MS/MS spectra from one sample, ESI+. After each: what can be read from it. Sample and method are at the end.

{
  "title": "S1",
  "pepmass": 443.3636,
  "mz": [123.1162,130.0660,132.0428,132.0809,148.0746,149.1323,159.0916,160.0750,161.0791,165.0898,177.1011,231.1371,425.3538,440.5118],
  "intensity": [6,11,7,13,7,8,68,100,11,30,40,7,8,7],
  "annotation": ["C9H15+","","","C9H10N+","C9H10NO+","C11H17+","C10H11N2+","C10H10NO+","","C10H13O2+","C10H13N2O+","C15H19O2+","C28H45N2O+",""]
}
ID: [M+H]+ of C28H46N2O2; a weak lead is C18 0 N-Acyl Serotonin, CCCCCCCCCCCCCCCCCC(=O)NCCc1c[nH]c2ccc(O)cc12 or something close to it. Likely class: Indoles and derivatives. RT = 9.6 min.
Candidates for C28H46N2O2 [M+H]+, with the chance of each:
C18 0 N-Acyl Serotonin, CCCCCCCCCCCCCCCCCC(=O)NCCc1c[nH]c2ccc(O)cc12 60%
none of these 40%

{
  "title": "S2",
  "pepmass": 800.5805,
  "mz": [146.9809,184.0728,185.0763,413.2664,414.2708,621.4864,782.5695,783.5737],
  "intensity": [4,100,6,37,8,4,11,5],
  "annotation": ["","C5H15NO4P+","","","","","C44H81NO8P+",""]
}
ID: Likely formula C44H82NO9P ([M+H]+, ion C44H83NO9P+). Likely class: Glycerophospholipids. RT = 9.7 min

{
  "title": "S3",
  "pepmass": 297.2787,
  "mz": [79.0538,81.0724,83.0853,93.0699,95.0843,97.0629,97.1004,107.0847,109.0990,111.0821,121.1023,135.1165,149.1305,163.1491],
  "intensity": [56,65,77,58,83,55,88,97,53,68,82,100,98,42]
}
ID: Tentative composition C19H37O2+. This spectrum alone may not be enough to confirm it. RT = 10.0 min

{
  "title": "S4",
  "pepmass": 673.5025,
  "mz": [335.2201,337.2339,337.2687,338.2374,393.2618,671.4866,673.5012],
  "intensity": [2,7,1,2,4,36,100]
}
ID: Tentative composition C39H70NaO7+. RT = 10.0 min

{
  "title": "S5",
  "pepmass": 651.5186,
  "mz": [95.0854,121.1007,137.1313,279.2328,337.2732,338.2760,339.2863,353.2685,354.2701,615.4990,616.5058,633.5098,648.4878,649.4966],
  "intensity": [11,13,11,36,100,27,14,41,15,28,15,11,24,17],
  "annotation": ["C7H11+","C9H13+","C10H17+","","C21H37O3+","","","C21H37O4+","","C39H67O5+","C39H68O5+•","C39H69O6+","",""]
}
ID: Tentative composition C39H71O7+. RT = 10.0 min

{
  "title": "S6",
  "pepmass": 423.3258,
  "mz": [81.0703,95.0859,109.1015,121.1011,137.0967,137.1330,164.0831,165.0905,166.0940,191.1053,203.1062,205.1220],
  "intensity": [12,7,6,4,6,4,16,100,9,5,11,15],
  "annotation": ["C6H9+","C7H11+","C8H13+","C9H13+","C9H13O+","C10H17+","C10H12O2+•","C10H13O2+","","C12H15O2+","C13H15O2+","C13H17O2+"]
}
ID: Tentative composition C29H43O2+. Likely class: Prenol lipids. RT = 10.1 min.
Candidates, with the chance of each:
Vatiquinone, CC(C)=CCCC(C)=CCCC(C)=CCCC(C)(O)CCC1=C(C)C(=O)C(C)=C(C)C1=O as [M+H-H2O]+ 7%
CC(C=CC1C(C)CCCC1(C)C)=CC=CC1(C)CCc2c(C)c(O)c(C)c(C)c2O1 as [M+H]+ 6%
CC(C)=CCCC(C)=CCCC(C)=CC=CC1(C)CCc2c(C)c(O)c(C)c(C)c2O1 as [M+H]+ (in silico) 4%
none of these 83%

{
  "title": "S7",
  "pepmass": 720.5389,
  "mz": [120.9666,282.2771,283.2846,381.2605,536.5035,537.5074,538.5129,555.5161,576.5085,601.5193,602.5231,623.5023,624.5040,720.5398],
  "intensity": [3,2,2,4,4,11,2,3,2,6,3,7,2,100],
  "annotation": ["","C18H36NO+","","C20H38NaO5+","C34H66NO3+","","","","","C39H69O4+","","","",""]
}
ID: Composition C40H75NNaO8+; not identified further. Likely class: Sphingolipids. Another ion of the same compound would help confirm this. RT = 10.2 min

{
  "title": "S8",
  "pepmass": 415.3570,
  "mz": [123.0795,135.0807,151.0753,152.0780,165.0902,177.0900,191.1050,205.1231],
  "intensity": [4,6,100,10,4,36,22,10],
  "annotation": ["C8H11O+","C9H11O+","C9H11O2+","","C10H13O2+","C11H13O2+","",""]
}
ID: Tentative composition C28H47O2+. Likely class: Prenol lipids. RT = 10.2 min.
Candidates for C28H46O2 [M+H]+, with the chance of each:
CC(C)=CCCC(C)CCCC(C)CCCC1(C)CCc2cc(O)c(C)c(C)c2O1 28%
CC(C)=CCCC(C)CCCC(C)CCCC1(C)CCc2c(C)c(O)cc(C)c2O1 13%
none of these 59%

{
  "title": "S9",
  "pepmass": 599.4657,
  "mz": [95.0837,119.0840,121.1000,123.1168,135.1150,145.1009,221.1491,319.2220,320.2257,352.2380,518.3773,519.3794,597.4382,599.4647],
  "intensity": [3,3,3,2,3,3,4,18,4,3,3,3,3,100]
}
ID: Fragments with one fitting formula: 145.1009 C11H13+, 123.1168 C9H15+. RT = 10.3 min

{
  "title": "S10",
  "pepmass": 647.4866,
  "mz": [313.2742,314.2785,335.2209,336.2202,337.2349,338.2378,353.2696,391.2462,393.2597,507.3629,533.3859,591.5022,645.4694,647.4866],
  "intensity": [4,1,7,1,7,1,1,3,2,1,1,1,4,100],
  "annotation": ["C19H37O3+","","C20H31O4+","","C18H34NaO4+","","C21H37O4+","C21H36NaO5+","C21H38NaO5+","C28H52NaO6+","","","","precursor"]
}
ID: Tentative composition C37H68NaO7+. RT = 10.3 min

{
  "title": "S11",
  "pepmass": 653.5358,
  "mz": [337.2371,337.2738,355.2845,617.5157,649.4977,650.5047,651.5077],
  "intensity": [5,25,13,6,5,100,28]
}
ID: Likely formula C39H72O7 ([M+H]+, ion C39H73O7+). Much of the strong signal is not assigned to this ion. RT = 10.3 min

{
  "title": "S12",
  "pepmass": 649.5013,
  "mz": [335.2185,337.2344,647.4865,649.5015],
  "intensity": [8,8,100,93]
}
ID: Tentative composition C37H70NaO7+. RT = 10.3 min

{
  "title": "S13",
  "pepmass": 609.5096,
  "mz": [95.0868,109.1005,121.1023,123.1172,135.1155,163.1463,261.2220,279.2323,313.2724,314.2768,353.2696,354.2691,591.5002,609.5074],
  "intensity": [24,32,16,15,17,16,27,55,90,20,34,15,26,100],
  "annotation": ["","C8H13+","","C9H15+","","","C18H29O+","C18H31O2+","C19H37O3+","","C21H37O4+","","C37H67O5+","precursor"]
}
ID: Tentative composition C37H69O6+. RT = 10.4 min

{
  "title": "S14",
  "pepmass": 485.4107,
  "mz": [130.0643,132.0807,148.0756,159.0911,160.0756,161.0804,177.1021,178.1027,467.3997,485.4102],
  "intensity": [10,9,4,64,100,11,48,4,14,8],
  "annotation": ["C9H8N+","C9H10N+","C9H10NO+","C10H11N2+","C10H10NO+","","C10H13N2O+","","C31H51N2O+","precursor"]
}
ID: Likely N-[2-(5-hydroxy-1H-indol-3-yl)ethyl]henicosanamide, CCCCCCCCCCCCCCCCCCCCC(=O)NCCc1c[nH]c2ccc(O)cc12 or a close isomer (C31H52N2O2, [M+H]+). Likely class: Indoles and derivatives. RT = 10.4 min.
Candidates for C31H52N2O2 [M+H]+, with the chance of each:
N-[2-(5-hydroxy-1H-indol-3-yl)ethyl]henicosanamide, CCCCCCCCCCCCCCCCCCCCC(=O)NCCc1c[nH]c2ccc(O)cc12 76%
none of these 24%

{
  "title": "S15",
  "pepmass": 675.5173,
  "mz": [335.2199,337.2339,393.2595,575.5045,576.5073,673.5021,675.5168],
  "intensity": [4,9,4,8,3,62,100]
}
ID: Composition C39H72NaO7+; not identified further. RT = 10.4 min

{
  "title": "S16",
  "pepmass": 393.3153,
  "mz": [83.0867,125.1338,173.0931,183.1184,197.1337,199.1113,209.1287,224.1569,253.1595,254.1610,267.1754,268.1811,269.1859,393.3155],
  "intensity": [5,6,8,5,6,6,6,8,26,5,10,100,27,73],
  "annotation": ["","","","","","C14H15O+","","","C18H21O+","","","C19H24O+•","","precursor"]
}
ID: Tentative composition C28H41O+. This spectrum alone may not be enough to confirm it. RT = 10.4 min.
Candidates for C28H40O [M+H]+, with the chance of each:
Ergosta-4,6,8(14),22-tetraen-3-one, CC(C)C(C)C=CC(C)C1CCC2=C3C=CC4=CC(=O)CCC4(C)C3CCC21C 18%
none of these 82%

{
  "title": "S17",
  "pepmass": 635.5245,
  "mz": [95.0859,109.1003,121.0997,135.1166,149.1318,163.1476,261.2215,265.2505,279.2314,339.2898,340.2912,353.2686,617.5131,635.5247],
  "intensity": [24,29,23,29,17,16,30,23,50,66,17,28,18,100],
  "annotation": ["C7H11+","C8H13+","","C10H15+","C11H17+","C12H19+","C18H29O+","","C18H31O2+","C21H39O3+","","C21H37O4+","C39H69O5+","precursor"]
}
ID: Tentative composition C39H71O6+. RT = 10.4 min

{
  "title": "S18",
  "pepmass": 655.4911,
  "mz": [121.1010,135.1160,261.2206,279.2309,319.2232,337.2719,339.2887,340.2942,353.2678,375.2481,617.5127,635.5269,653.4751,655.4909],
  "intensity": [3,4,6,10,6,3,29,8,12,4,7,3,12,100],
  "annotation": ["C9H13+","C10H15+","C18H29O+","C18H31O2+","C18H32NaO3+","","C21H39O3+","","C21H37O4+","C21H36NaO4+","","","","precursor"]
}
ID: Likely formula C39H68O6 ([M+Na]+, ion C39H68NaO6+). RT = 10.4 min

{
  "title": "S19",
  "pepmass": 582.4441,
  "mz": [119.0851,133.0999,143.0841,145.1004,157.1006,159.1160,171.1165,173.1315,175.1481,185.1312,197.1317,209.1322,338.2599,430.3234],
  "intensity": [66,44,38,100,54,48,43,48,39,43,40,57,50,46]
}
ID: Fragments with one fitting formula: 173.1315 C13H17+, 171.1165 C13H15+, 159.1160 C12H15+, 157.1006 C12H13+, 145.1004 C11H13+, 119.0851 C9H11+. RT = 10.5 min

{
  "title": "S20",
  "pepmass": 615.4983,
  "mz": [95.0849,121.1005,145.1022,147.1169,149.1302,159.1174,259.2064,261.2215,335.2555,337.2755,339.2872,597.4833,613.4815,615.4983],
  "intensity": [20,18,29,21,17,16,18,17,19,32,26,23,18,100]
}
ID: Composition C39H67O5+; not identified further. RT = 10.5 min

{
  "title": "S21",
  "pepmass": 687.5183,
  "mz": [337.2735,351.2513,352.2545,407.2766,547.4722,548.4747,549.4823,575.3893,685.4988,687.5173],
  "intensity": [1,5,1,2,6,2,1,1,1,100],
  "annotation": ["C21H37O3+","","","","C35H63O4+","","C33H66NaO4+","C32H56NaO7+","","precursor"]
}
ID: Tentative composition C40H72NaO7+. Another ion of the same compound would help confirm this. RT = 10.5 min

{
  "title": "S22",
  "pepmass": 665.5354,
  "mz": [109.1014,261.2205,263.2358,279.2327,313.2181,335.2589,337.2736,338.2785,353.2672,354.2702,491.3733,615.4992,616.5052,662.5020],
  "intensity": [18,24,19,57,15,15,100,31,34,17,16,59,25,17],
  "annotation": ["C8H13+","C18H29O+","C18H31O+","C18H31O2+","","C21H35O3+","C21H37O3+","","C21H37O4+","","C30H51O5+","C39H67O5+","",""]
}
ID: Tentative composition C40H73O7+. RT = 10.6 min

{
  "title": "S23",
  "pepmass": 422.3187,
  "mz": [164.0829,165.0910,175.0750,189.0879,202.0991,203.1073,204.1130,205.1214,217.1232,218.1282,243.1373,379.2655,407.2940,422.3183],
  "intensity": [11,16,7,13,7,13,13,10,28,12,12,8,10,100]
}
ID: Unknown. RT = 10.6 min

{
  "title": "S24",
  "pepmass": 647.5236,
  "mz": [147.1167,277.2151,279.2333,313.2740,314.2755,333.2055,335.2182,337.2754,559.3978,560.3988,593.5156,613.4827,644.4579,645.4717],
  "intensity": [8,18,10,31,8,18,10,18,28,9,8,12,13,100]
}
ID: Tentative composition C40H71O6+. RT = 10.6 min

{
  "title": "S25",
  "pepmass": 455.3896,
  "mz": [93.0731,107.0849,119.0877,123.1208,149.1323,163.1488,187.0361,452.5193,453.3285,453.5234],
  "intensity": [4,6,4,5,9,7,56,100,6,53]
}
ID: Fragments with one fitting formula: 149.1323 C11H17+, 107.0849 C8H11+. RT = 10.6 min

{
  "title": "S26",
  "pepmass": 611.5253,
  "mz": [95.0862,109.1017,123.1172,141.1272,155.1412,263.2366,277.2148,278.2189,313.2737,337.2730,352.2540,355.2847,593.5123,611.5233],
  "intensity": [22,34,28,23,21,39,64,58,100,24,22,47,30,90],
  "annotation": ["C7H11+","C8H13+","C9H15+","C9H17O+","","C18H31O+","C18H29O2+","","C19H37O3+","C21H37O3+","","C21H39O4+","C37H69O5+","precursor"]
}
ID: Likely formula C37H70O6 ([M+H]+, ion C37H71O6+). RT = 10.6 min

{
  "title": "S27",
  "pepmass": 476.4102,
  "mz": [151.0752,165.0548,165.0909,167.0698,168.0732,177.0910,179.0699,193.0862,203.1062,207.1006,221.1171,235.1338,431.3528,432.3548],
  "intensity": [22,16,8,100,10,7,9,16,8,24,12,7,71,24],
  "annotation": ["C9H11O2+","C9H9O3+","C10H13O2+","C9H11O3+","","C11H13O2+","C10H11O3+","C11H13O3+","C13H15O2+","C12H15O3+","C13H17O3+","","C28H47O3+",""]
}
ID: Tentative composition C30H54NO3+. This spectrum alone may not be enough to confirm it. RT = 10.7 min

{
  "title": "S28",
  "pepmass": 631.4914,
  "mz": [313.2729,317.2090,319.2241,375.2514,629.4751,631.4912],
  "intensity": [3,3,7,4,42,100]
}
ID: Composition C37H68NaO6+; not identified further. RT = 10.7 min

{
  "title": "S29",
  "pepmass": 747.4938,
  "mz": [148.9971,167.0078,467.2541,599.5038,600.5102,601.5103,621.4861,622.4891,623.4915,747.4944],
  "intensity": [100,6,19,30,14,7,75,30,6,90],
  "annotation": ["C2H7NaO4P+","C2H9NaO5P+","","C39H67O4+","","","","","","precursor"]
}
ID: [M+Na]+ of C41H73O8P; a weak lead is CCCCCC=CCC=CCCCCCCCC(=O)OCC(COP(=O)(O)OCC)OC(=O)CCCCCCCC=CCC=CCCCCC or something close to it. Likely class: Glycerophospholipids. RT = 10.7 min.
Candidates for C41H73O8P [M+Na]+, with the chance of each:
CCCCCC=CCC=CCCCCCCCC(=O)OCC(COP(=O)(O)OCC)OC(=O)CCCCCCCC=CCC=CCCCCC 52%
CCCC=CCC=CCCCCCCCC(=O)OCC(COP(=O)(O)OCC)OC(=O)CCCCCCCCCC=CCC=CCCCCC 7%
CCCCC=CCC=CCCCCCCCC(=O)OCC(COP(=O)(O)OCC)OC(=O)CCCCCCCC=CCC=CCCCCCC 3%
none of these 38%

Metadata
Source given for the study: food metagenome
MS platform: maXis
Study design: A test dataset of diverse food samples (plant, meat, dairy, fish, processed foods) analysed by untargeted LC-MS/MS for a food ontology and metabolomics workshop. Each run is a different food item; no experimental intervention is designed.
Preparation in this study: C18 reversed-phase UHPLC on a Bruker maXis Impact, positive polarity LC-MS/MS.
Material: pistachio baklava
Setting: food
Method: maXis Impact C18 RP-UHPLC positive mode
Title: GFOP CMI workshop test data
Accession: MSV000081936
